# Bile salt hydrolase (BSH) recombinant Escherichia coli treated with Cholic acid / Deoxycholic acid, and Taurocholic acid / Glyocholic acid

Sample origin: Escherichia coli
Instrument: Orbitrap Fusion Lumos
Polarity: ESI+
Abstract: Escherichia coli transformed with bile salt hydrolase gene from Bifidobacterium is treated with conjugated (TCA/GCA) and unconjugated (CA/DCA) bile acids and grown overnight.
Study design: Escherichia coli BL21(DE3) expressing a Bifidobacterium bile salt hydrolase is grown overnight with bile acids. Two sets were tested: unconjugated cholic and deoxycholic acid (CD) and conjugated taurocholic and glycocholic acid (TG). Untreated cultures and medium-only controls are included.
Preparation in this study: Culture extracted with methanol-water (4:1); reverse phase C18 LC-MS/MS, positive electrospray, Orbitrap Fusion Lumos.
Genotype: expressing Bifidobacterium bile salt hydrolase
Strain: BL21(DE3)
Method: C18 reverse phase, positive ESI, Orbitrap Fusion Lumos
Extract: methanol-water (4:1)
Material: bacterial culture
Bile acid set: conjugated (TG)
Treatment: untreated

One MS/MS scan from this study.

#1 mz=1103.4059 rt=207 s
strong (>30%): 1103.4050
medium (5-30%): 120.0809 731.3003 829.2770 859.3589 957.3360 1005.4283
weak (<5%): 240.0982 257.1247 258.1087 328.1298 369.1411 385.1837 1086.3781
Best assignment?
Precursor loses NH3 to 1086.3781, H3PO4 to 1005.4283. Fragments with one fitting formula: 120.0809 C8H10N+.
